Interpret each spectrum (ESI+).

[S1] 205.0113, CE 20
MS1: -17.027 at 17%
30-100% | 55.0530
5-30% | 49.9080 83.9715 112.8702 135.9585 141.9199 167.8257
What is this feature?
Likely inorganic or metal-containing ion. Elutes at 27.6 min.

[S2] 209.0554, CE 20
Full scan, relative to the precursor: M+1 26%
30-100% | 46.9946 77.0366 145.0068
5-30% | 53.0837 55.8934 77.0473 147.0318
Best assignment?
No annotation. Elutes at 27.7 min.

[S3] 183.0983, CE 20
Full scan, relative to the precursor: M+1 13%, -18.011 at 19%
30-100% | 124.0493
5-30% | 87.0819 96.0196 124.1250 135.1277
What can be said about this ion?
No confident match or formula. Elutes at 27.7 min.

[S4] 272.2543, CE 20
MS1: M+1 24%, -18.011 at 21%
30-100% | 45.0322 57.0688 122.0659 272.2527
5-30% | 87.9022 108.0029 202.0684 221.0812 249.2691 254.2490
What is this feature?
Small ions: 57.0688 C4H9+, 45.0322 C2H5O+. Elutes at 27.8 min.

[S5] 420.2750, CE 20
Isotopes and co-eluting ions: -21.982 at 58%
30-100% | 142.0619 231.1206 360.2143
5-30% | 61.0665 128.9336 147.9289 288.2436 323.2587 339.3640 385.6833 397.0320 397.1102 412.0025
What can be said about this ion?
No confident match or formula. Elutes at 27.8 min.

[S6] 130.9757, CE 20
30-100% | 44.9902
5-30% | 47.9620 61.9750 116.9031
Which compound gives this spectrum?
Likely inorganic or metal-containing ion. Elutes at 27.8 min.

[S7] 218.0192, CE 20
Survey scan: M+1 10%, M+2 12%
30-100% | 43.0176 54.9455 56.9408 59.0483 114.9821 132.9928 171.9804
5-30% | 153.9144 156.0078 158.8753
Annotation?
Likely inorganic or metal-containing ion. A better scan would help confirm this. Elutes at 28.0 min.

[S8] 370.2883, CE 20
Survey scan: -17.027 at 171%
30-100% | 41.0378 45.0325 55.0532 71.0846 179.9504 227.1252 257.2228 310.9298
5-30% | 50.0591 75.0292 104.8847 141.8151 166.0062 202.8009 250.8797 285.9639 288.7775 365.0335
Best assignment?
Best ion formula, uncertain: C21H40NO4+. A better scan would help confirm this. Elutes at 28.0 min.

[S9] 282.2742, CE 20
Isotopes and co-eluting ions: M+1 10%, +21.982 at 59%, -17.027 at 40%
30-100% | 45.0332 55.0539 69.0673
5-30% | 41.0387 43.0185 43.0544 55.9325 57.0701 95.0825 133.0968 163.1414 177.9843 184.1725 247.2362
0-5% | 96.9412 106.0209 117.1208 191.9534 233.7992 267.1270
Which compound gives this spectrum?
Best ion formula, uncertain: C18H36NO+. A better scan would help confirm this. Elutes at 28.1 min.

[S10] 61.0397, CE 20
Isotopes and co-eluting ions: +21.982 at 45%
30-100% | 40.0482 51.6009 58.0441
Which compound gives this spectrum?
Best ion formula, uncertain: CH5N2O+. A better scan would help confirm this. Much of the strong signal is not assigned to this ion. Elutes at 28.1 min.

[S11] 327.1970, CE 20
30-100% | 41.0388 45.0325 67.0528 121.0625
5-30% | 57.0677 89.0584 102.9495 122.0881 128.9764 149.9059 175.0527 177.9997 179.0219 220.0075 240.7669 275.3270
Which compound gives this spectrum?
Small ions: 89.0584 C4H9O2+, 45.0325 C2H5O+, 41.0388 C3H5+. Often a marker: 89.0584 (polyethylene glycol unit); isomers are possible. The spectrum may be mixed. Elutes at 28.2 min.

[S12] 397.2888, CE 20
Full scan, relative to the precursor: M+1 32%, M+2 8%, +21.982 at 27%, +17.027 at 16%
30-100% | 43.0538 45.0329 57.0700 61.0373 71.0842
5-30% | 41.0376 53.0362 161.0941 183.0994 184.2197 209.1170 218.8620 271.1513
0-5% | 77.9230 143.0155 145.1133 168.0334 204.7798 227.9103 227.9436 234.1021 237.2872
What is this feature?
Small ions: 71.0842 C5H11+, 57.0700 C4H9+, 45.0329 C2H5O+, 43.0538 C3H7+, 41.0376 C3H5+. Elutes at 28.2 min.

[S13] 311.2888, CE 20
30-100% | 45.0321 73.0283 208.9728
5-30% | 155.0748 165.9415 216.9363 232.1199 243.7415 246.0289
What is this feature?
Small ions: 73.0283 C3H5O2+, 45.0321 C2H5O+. The spectrum may be mixed. Elutes at 28.2 min.

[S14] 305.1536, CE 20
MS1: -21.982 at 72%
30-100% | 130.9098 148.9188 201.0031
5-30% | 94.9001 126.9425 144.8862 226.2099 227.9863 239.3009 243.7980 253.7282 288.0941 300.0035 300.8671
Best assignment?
Best ion formula, uncertain: C12H26NaO7+. This ion alone may not settle the call. Much of the strong signal is not assigned to this ion. Elutes at 28.2 min.

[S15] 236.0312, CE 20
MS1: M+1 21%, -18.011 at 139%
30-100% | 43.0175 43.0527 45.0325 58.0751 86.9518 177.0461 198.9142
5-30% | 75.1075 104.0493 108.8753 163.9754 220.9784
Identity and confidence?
Small ions: 45.0325 C2H5O+, 43.0527 C3H7+, 43.0175 C2H3O+. Elutes at 28.3 min.

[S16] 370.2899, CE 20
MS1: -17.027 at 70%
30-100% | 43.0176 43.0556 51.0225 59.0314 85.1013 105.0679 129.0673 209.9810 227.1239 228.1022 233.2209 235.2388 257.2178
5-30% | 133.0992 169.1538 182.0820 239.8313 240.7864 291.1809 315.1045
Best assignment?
Small ions: 85.1013 C6H13+, 43.0556 C3H7+, 43.0176 C2H3O+. Elutes at 28.5 min.

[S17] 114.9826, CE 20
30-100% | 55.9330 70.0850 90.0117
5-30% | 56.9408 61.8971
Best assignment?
Likely inorganic or metal-containing ion. Elutes at 28.5 min.

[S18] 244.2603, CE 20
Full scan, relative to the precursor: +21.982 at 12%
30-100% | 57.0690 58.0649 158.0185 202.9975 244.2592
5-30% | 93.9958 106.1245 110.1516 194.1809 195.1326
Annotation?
Fragment formulas: 58.0649 C3H8N+, 57.0690 C4H9+. Tentatively laurixamine, CCCCCCCCCCCCOCCCN or a related isomer (C15H33NO, [M+H]+). Elutes at 28.6 min.
Chance of each structure for C15H33NO [M+H]+: laurixamine, CCCCCCCCCCCCOCCCN, p=0.53; none of these, p=0.47

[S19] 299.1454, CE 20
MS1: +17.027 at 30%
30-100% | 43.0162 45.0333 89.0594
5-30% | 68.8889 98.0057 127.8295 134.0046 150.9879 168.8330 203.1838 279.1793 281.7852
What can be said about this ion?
Small ions: 89.0594 C4H9O2+, 45.0333 C2H5O+, 43.0162 C2H3O+. Often a marker: 89.0594 (polyethylene glycol unit); isomers are possible. Elutes at 28.8 min.

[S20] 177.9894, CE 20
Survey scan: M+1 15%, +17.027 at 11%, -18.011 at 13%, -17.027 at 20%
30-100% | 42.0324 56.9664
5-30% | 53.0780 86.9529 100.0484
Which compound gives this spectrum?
Small ions: 42.0324 C2H4N+. Elutes at 28.8 min.

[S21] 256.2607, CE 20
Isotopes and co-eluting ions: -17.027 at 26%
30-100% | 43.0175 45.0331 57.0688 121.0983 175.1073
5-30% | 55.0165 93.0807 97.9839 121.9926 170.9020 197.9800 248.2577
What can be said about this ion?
Best ion formula, uncertain: C16H34NO+. This ion alone may not settle the call. Elutes at 28.9 min.

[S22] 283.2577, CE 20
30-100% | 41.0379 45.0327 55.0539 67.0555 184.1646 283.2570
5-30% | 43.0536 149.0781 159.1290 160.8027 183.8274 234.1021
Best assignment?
Small ions: 67.0555 C5H7+, 55.0539 C4H7+, 45.0327 C2H5O+, 43.0536 C3H7+, 41.0379 C3H5+. The spectrum may be mixed. Elutes at 28.9 min.

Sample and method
Organism or sample type: Homo sapiens
MS platform: Bruker TIMS tof MS
Study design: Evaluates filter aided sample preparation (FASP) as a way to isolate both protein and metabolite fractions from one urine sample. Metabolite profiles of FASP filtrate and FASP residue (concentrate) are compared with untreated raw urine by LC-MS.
Run details: material: urine; extract: FASP filtrate; chromatography: Reversed phase; Bruker Intensity Solo 1.8 C18-2 (2.1 × 100 mm 1.8 μm 90 Å); sample source: Urine; factor: Metabolite peak Area
Dataset: Evaluation of FASP protocol for a mass spectrometry based multiomics analysis of urine sample
